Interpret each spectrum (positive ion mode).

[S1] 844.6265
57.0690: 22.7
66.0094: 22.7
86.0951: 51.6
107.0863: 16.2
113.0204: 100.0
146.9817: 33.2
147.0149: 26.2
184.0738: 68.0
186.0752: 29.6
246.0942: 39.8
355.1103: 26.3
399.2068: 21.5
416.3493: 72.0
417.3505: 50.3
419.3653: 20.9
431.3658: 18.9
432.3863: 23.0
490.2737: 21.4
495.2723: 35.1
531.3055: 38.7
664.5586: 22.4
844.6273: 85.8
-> Losses from the precursor: C6H12O6 to 664.5586. Small ions: 57.0690 C4H9+. No formula scored well. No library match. Eluted at 697 s.

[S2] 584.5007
60.0440: 1.9 <C2H6NO+>
259.2049: 1.0 <C18H27O+>
312.3246: 0.8 <C20H42NO+>
458.4056: 1.3
567.4843: 2.4
584.5003: 100.0 <C36H67NNaO3+ precursor>
-> Ion formula C36H67NNaO3+; adduct and structure open. This ion alone may not settle the call. Estimated probability 0.95. Eluted at 677 s.

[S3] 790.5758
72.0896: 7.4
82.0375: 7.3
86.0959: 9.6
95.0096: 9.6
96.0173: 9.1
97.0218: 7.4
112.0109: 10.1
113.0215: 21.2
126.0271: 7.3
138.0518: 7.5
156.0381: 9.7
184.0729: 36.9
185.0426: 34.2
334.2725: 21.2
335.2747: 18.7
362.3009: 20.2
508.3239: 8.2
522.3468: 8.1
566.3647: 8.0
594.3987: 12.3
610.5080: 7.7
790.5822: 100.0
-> Losses from the precursor: C6H12O6 to 610.5080. Small ions: 86.0959 C5H12N+. No formula scored well. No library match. Eluted at 626 s.

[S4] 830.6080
86.0968: 39.7 <C5H12N+>
95.0112: 10.7
96.0207: 6.9
104.1080: 13.9
113.0207: 18.8
124.9973: 10.5
126.0273: 9.9
138.0517: 11.4
139.0351: 9.9
141.0485: 13.4
147.0802: 9.0 <C10H11O+>
167.0301: 10.4
184.0731: 100.0
185.0396: 26.2
185.0886: 12.6
255.1381: 6.0 <C17H19O2+>
278.1424: 4.8
374.1942: 6.5
404.3496: 28.6 <C26H46NO2+>
492.2891: 15.1
669.5573: 4.5
830.6112: 35.2 <C49H85NO7P+ precursor>
-> Best ion formula, uncertain: C49H85NO7P+. Estimated probability 0.58. Eluted at 680 s.

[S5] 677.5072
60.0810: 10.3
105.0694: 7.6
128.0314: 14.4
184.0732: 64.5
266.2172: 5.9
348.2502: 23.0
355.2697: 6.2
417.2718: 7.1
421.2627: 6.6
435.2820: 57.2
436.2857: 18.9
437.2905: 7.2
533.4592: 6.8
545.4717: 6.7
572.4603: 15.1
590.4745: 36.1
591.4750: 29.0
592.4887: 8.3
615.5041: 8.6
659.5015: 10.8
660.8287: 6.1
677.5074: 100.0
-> Small ions: 105.0694 C8H9+, 60.0810 C3H10N+. No formula scored well. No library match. Eluted at 645 s.

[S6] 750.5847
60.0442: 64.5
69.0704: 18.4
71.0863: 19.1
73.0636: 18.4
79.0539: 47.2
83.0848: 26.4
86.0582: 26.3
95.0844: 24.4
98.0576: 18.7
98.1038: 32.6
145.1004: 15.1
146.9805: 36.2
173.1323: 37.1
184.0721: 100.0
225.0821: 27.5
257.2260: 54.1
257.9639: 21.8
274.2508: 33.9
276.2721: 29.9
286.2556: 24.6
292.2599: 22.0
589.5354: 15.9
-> Small ions: 173.1323 C13H17+, 145.1004 C11H13+, 95.0844 C7H11+, 83.0848 C6H11+, 79.0539 C6H7+, 69.0704 C5H9+, 60.0442 C2H6NO+. No formula scored well. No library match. Eluted at 633 s.

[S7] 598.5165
138.0513: 1.2 <C5H9NNaO2+>
166.0820: 0.8
598.5165: 100.0 <C37H69NNaO3+ precursor>
-> Best ion formula, uncertain: C37H69NNaO3+. This ion alone may not settle the call. Estimated probability 0.77. Eluted at 701 s.

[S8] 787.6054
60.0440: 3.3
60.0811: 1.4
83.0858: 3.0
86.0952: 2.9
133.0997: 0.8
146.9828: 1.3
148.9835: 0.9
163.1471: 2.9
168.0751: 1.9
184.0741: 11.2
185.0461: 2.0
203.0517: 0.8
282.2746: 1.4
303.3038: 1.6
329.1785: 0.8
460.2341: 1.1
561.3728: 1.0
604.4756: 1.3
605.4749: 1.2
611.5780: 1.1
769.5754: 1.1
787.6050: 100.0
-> Small ions: 163.1471 C12H19+, 86.0952 C5H12N+, 83.0858 C6H11+, 60.0811 C3H10N+, 60.0440 C2H6NO+. No formula scored well. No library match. Eluted at 694 s.

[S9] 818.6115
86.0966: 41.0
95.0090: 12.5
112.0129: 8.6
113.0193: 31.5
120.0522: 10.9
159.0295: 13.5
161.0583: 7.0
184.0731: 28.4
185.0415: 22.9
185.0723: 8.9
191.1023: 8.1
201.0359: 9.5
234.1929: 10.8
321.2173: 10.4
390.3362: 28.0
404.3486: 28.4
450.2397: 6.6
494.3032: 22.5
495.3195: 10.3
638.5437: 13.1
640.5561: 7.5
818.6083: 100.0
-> Losses from the precursor: C6H12O6 to 638.5437. Small ions: 86.0966 C5H12N+. No formula scored well. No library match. Eluted at 697 s.

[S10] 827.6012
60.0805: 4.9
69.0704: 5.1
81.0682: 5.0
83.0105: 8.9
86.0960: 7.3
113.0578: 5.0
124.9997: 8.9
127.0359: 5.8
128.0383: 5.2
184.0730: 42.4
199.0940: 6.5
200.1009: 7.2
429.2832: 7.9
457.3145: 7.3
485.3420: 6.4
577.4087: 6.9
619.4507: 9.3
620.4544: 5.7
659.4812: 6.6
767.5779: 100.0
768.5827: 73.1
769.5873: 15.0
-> Losses from the precursor: C2H4O2 to 767.5779. Small ions: 86.0960 C5H12N+, 69.0704 C5H9+. No formula scored well. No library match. Eluted at 631 s.

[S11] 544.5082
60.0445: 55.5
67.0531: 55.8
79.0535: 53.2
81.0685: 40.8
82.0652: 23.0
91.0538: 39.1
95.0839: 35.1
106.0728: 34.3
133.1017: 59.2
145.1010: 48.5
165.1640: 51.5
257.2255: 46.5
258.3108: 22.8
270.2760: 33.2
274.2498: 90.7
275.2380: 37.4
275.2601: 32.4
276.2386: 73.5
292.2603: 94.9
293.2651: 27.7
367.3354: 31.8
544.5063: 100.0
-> Best ion formula, uncertain: C36H66NO2+. This scan alone may not settle the call. Eluted at 662 s.

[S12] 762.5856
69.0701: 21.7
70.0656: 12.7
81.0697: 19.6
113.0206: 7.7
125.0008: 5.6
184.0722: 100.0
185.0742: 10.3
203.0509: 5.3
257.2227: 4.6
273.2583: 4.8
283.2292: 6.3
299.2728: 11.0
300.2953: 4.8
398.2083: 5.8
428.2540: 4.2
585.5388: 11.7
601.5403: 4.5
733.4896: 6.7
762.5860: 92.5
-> Small ions: 81.0697 C6H9+, 70.0656 C4H8N+, 69.0701 C5H9+. No formula scored well. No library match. Eluted at 651 s.

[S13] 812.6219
72.0809: 4.3 <C4H10N+>
79.0534: 0.9 <C6H7+>
146.9851: 0.5
184.0785: 0.5
192.0383: 0.6
196.0717: 0.8
345.2819: 0.6
417.2245: 0.9
472.3137: 0.8
502.3290: 0.5
503.3406: 0.5
512.3140: 0.8
609.4834: 0.5
631.4674: 3.7
632.4951: 0.5
632.5521: 1.0
633.5542: 0.7
650.5712: 0.6 <C40H76NO5+ loss of C4H11NaO5>
652.5733: 0.6
713.4797: 0.9
810.9740: 0.6
812.6227: 100.0 <C44H87NNaO10+ precursor>
-> Best ion formula, uncertain: C44H87NNaO10+. This scan alone may not settle the call. Estimated probability 0.72. Eluted at 685 s.

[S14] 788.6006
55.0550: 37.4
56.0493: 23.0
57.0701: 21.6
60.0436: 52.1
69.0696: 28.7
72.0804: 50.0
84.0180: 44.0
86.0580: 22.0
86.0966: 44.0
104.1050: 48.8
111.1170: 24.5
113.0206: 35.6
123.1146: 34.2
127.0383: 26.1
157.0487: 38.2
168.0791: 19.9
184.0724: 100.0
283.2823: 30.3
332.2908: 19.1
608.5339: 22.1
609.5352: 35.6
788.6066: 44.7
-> Losses from the precursor: C6H12O6 to 608.5339. Small ions: 111.1170 C8H15+, 86.0966 C5H12N+, 72.0804 C4H10N+, 69.0696 C5H9+, 60.0436 C2H6NO+, 57.0701 C4H9+, 56.0493 C3H6N+. No formula scored well. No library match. Eluted at 683 s.

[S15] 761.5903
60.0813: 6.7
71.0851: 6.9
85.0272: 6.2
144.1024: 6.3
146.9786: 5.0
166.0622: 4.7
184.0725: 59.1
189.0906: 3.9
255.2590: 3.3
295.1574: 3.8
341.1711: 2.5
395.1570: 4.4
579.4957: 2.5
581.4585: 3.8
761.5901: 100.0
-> Small ions: 85.0272 C4H5O2+, 71.0851 C5H11+, 60.0813 C3H10N+. No formula scored well. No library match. Eluted at 685 s.

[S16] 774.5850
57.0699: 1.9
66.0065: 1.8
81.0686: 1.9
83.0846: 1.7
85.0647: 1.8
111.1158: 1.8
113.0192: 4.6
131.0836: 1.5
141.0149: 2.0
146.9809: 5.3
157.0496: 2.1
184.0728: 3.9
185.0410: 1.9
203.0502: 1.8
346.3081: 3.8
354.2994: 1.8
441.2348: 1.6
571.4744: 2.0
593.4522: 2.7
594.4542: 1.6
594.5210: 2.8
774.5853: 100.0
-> Losses from the precursor: C6H12O6 to 594.5210. Small ions: 111.1158 C8H15+, 85.0647 C5H9O+, 83.0846 C6H11+, 57.0699 C4H9+. No formula scored well. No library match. Eluted at 647 s.

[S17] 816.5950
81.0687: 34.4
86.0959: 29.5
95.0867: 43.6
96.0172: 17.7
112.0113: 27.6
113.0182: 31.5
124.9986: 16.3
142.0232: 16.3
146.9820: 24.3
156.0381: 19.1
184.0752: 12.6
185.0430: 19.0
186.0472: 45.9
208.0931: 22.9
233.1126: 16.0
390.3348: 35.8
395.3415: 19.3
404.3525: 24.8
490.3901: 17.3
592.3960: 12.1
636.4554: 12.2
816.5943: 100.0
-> Small ions: 86.0959 C5H12N+, 81.0687 C6H9+. No formula scored well. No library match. Eluted at 664 s.

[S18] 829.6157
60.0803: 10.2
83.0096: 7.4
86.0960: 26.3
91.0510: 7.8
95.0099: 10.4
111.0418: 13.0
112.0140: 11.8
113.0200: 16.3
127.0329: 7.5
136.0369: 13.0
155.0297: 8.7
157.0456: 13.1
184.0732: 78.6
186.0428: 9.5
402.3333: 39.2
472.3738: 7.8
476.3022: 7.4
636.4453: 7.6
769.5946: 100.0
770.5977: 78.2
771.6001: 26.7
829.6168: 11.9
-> Losses from the precursor: C2H4O2 to 769.5946. Small ions: 86.0960 C5H12N+, 60.0803 C3H10N+. No formula scored well. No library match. Eluted at 660 s.

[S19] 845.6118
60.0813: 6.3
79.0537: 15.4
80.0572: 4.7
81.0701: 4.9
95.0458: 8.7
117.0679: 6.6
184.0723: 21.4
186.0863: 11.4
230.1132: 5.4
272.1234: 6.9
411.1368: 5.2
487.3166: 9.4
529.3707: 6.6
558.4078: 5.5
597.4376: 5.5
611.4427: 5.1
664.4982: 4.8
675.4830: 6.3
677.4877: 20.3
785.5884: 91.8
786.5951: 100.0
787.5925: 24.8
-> Losses from the precursor: C2H4O2 to 785.5884. Small ions: 79.0537 C6H7+, 60.0813 C3H10N+. No formula scored well. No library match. Eluted at 624 s.

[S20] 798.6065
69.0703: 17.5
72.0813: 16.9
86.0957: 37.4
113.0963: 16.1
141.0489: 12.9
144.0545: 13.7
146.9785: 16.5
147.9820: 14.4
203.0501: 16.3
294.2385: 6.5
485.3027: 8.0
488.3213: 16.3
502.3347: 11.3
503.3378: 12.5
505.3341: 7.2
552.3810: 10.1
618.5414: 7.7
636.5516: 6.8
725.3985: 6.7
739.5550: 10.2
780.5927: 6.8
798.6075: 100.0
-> Losses from the precursor: H2O to 780.5927, C6H10O5 to 636.5516, C6H12O6 to 618.5414. Small ions: 144.0545 C8H6N3+, 113.0963 C7H13O+, 86.0957 C5H12N+, 72.0813 C4H10N+, 69.0703 C5H9+. No formula scored well. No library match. Eluted at 653 s.

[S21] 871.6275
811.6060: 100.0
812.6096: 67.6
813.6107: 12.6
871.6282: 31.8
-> Best ion formula, uncertain: C50H88NaO10+. Estimated probability 0.56. Eluted at 629 s.

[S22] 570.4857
81.0711: 2.7
159.1161: 4.4 <C12H15+>
280.2640: 0.7 <C18H34NO+>
386.3432: 2.4
552.4738: 2.3 <C35H63NNaO2+ loss of H2O>
570.4850: 100.0 <C35H65NNaO3+ precursor>
-> Best ion formula, uncertain: C35H65NNaO3+. This ion alone may not settle the call. Estimated probability 0.75. Eluted at 640 s.

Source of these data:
Organism: Tunicata
Acquired on: 6545 Q-TOF LC/MS
Preparation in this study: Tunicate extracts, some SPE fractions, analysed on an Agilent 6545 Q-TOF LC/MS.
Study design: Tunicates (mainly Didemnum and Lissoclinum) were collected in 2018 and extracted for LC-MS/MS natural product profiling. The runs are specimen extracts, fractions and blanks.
Material: tunicate
Method: Agilent 6545 Q-TOF LC/MS
Study: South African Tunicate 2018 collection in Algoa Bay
